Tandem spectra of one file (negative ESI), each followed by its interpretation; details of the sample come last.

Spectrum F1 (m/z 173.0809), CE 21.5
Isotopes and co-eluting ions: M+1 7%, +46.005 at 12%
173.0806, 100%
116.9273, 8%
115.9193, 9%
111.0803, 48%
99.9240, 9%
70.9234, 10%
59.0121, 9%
Reads as inorganic or metal-containing ion. A better scan would help confirm this. Confidence 0.78. Observed at 910 s.

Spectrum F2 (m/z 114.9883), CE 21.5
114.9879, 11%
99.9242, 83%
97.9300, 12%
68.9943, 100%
Reads as inorganic or metal-containing ion. A better scan would help confirm this. Confidence 0.78. The spectrum may be mixed. Observed at 910 s.

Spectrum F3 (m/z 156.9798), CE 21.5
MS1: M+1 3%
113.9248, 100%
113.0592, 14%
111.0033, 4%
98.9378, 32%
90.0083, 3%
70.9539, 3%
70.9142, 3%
Reads as inorganic or metal-containing ion. Confidence 0.80. Observed at 910 s.

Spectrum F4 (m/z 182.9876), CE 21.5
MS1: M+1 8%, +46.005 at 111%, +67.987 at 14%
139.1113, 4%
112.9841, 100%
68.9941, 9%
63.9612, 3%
Reads as inorganic or metal-containing ion. A better scan would help confirm this. Confidence 0.78. Observed at 911 s.

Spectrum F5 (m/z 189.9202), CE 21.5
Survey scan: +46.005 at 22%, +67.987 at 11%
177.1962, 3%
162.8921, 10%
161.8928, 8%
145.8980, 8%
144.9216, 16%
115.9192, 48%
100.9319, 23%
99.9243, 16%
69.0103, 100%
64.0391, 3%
Reads as inorganic or metal-containing ion. Confidence 0.80. Observed at 911 s.

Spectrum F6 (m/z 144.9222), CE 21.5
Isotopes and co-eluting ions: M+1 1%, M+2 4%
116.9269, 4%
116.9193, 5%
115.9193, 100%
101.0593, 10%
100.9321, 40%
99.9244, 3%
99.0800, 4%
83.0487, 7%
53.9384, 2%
Reads as inorganic or metal-containing ion. Confidence 0.80. Observed at 912 s.

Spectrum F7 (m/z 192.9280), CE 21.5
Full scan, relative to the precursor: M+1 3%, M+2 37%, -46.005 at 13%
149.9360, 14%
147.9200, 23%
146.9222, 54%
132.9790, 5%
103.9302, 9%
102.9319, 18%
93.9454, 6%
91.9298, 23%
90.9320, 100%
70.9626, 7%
Reads as inorganic or metal-containing ion. Confidence 0.80. Observed at 909 s.

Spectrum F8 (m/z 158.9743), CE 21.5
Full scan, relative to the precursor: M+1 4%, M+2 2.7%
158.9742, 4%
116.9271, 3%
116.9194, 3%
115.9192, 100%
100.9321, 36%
Reads as inorganic or metal-containing ion. Confidence 0.80. Observed at 911 s.

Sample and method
Organism: Solanum lycopersicum
Instrument: Thermo Q Exactive Plus Orbitrap
Study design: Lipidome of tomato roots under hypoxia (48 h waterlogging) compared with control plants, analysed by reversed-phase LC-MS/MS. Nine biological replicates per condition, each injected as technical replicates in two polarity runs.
Material: roots
Method: C30 reversed phase, negative mode
Strain: Moneymaker
Extract: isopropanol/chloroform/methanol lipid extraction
Treatment: control (no waterlogging)
Project: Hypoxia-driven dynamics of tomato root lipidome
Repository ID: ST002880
